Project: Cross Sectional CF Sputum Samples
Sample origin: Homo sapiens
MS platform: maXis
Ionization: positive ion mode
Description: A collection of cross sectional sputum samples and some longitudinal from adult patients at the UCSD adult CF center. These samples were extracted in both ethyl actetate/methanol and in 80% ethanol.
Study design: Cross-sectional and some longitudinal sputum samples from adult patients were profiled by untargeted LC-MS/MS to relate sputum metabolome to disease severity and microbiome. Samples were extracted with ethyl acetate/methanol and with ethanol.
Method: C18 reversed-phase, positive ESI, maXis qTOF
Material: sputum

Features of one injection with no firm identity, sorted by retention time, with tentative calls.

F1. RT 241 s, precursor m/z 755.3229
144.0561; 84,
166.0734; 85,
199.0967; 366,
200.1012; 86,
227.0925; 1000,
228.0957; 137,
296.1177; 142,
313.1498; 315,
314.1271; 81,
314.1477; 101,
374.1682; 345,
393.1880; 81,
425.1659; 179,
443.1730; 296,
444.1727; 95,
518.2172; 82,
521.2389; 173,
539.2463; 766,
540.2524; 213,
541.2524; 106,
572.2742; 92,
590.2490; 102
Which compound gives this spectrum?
Candidate ion formulas, none certain: C38H52NaO14+ 0.09. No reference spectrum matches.

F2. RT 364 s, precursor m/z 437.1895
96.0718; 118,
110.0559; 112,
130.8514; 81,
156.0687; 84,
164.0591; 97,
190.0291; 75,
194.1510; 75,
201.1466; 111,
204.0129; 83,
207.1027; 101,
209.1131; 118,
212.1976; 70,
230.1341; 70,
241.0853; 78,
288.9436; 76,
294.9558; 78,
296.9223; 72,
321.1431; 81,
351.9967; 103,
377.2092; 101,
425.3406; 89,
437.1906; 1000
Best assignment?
Best ion formula, uncertain: C24H30NaO6+. A better scan would help confirm this.

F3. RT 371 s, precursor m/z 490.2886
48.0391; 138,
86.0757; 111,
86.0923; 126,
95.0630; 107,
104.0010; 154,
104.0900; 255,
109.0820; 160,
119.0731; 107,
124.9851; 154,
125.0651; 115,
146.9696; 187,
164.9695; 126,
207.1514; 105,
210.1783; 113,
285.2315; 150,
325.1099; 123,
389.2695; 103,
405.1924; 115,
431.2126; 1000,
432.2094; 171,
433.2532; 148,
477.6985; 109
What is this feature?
Ion formula C22H46NNaO7P+; adduct and structure open. This ion alone may not settle the call. Some main peaks are unassigned, so the spectrum may be mixed.

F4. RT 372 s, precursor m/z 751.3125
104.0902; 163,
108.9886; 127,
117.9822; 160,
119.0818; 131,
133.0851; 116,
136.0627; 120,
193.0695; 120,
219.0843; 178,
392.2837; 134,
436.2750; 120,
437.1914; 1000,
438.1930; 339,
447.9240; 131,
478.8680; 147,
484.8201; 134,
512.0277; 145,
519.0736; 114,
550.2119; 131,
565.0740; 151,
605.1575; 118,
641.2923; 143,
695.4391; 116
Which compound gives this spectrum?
Candidate ion formulas, none certain: C40H51N2O8S2+ 0.08. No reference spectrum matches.

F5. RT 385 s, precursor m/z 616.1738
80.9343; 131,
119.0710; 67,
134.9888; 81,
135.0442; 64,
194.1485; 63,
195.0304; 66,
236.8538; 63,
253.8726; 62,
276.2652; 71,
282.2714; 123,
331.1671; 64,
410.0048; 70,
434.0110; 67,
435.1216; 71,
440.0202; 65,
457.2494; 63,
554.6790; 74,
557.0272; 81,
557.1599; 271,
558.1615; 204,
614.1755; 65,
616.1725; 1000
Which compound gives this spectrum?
Formula: undetermined. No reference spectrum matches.

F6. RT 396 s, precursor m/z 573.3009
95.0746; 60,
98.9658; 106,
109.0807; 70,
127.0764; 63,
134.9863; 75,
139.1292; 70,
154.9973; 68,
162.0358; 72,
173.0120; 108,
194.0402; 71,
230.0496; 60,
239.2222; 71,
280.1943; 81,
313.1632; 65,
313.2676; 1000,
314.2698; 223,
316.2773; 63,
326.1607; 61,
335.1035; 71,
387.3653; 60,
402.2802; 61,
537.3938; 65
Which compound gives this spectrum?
Best ion formula, uncertain: C25H50O12P+. A better scan would help confirm this.

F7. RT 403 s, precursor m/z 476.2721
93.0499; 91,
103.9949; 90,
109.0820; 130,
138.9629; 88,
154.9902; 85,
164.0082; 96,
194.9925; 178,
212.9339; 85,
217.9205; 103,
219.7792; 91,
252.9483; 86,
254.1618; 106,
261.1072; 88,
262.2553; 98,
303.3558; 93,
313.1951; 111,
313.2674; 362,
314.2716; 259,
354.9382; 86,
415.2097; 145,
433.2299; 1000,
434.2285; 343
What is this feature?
A weak lead: LPE 16:0, C21H44NO7P, [M+Na]+.

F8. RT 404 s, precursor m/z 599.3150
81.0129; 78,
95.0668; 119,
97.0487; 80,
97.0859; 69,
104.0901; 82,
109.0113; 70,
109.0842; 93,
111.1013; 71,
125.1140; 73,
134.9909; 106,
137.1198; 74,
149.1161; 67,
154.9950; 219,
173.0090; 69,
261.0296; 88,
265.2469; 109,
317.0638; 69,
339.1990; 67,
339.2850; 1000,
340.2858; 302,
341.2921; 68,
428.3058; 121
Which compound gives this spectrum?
Best ion formula, uncertain: C27H52O12P+. A better scan would help confirm this.

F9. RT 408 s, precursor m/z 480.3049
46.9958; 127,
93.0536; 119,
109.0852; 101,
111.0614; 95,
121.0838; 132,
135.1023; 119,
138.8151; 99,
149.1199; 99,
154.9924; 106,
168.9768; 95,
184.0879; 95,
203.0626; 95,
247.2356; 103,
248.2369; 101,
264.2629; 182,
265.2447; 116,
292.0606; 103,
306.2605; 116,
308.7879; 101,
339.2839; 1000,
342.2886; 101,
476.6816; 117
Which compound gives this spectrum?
Precursor loses C2H8NO4P to 339.2839. Best ion formula, uncertain: C23H47NO7P+. A better scan would help confirm this.

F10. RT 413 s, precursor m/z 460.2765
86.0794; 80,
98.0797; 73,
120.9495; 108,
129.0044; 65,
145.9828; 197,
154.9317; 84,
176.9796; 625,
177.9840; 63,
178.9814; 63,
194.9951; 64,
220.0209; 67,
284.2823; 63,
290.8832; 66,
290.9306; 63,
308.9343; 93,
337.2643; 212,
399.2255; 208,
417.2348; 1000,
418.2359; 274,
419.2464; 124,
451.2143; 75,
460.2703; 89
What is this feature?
A weak lead: LPE O-16:1, C21H44NO6P, [M+Na]+. A better scan would help confirm this.

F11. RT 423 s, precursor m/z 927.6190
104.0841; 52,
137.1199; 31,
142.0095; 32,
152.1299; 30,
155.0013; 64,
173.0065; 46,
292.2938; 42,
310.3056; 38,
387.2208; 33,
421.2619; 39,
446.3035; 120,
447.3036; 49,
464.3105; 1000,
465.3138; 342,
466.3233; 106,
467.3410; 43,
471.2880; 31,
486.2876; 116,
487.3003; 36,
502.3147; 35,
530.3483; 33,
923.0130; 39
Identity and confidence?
Best ion formula, uncertain: C46H93N2O12P2+. This ion alone may not settle the call.

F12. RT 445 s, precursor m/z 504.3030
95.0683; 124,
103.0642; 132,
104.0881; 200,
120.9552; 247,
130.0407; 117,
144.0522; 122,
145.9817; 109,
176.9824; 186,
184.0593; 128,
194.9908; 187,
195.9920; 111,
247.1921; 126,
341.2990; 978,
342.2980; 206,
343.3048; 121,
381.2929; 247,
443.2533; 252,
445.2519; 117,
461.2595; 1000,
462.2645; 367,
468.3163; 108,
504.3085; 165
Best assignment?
Best ion formula, uncertain: C23H48NNaO7P+.

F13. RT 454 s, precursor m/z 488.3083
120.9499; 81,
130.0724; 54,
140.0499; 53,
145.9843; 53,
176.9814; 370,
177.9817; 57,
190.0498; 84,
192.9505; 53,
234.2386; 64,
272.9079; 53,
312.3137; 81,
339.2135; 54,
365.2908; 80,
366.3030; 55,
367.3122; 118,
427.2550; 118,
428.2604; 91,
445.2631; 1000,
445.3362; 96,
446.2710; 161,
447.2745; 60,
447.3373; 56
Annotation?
Ion formula C23H48NNaO6P+; adduct and structure open. A better scan would help confirm this. Some main peaks are unassigned, so the spectrum may be mixed.

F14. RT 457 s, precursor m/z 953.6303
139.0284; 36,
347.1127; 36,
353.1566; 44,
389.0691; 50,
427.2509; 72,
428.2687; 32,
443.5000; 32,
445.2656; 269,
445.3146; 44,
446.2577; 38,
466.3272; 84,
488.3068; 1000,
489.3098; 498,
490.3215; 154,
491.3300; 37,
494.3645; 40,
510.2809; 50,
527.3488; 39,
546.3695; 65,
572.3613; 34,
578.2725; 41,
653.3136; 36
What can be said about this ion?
Best ion formula, uncertain: C46H96N2NaO12P2+. This ion alone may not settle the call.

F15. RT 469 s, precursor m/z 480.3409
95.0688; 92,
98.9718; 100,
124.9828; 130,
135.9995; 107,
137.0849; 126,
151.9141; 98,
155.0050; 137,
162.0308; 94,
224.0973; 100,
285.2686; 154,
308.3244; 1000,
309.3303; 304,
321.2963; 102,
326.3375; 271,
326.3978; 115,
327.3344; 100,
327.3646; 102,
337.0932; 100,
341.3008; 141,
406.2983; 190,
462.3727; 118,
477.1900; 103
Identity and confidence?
Best ion formula, uncertain: C24H51NO6P+. A better scan would help confirm this.

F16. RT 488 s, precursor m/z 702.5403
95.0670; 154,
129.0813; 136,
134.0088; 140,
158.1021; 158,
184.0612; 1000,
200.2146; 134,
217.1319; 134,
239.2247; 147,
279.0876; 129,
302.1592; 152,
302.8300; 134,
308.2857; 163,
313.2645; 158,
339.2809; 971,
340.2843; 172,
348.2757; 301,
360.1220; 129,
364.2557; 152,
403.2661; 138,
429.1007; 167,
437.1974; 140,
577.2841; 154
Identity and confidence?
Best ion formula, uncertain: C39H77NO7P+. A better scan would help confirm this.

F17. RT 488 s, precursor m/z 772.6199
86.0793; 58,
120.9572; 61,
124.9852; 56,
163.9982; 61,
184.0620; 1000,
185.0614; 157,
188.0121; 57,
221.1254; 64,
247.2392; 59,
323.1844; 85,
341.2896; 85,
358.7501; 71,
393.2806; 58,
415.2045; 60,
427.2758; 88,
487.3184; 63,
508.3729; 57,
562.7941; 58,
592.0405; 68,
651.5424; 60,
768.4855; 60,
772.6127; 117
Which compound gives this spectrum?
Best ion formula, uncertain: C44H87NO7P+. A better scan would help confirm this.

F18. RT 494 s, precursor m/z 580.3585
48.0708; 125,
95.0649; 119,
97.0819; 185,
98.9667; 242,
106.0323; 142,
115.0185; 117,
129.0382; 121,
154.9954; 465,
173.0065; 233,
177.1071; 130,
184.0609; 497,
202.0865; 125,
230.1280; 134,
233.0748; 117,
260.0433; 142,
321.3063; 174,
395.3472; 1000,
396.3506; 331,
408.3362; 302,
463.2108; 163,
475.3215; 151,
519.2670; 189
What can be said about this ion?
Best ion formula, uncertain: C28H55NO9P+. A better scan would help confirm this.

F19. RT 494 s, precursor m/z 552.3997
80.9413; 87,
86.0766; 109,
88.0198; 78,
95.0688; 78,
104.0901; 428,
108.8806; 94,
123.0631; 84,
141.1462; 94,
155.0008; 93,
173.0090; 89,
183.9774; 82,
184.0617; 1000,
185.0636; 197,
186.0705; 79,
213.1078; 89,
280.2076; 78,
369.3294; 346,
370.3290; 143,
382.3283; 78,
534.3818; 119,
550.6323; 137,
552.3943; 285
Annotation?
C28H59NO7P+; most likely C28H58NO7P as [M+H]+. No structure assigned. A better scan would help confirm this.

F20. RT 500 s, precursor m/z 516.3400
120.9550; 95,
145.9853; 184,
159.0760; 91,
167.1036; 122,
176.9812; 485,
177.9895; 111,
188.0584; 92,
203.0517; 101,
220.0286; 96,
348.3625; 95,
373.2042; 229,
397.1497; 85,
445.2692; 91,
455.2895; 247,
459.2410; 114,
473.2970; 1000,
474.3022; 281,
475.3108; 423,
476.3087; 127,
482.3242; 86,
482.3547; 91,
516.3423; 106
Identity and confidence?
Best ion formula, uncertain: C25H52NNaO6P+. A better scan would help confirm this.

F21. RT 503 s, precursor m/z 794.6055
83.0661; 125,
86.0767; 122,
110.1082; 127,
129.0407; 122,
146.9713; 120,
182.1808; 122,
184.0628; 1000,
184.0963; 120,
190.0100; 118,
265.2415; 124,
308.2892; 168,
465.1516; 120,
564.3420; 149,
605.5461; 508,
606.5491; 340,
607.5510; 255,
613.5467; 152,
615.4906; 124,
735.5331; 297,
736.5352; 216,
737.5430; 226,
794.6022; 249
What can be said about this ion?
Precursor loses C3H9N to 735.5331. Best ion formula, uncertain: C46H85NO7P+. A better scan would help confirm this.

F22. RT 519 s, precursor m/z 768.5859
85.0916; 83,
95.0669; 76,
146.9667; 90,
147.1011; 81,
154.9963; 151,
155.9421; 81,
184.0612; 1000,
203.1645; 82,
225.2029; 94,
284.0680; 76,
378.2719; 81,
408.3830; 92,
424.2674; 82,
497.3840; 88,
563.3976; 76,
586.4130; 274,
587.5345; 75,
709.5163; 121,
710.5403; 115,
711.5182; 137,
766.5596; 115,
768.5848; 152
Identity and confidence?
Precursor loses C3H9N to 709.5163. Ion formula C44H83NO7P+; adduct and structure open. A better scan would help confirm this.
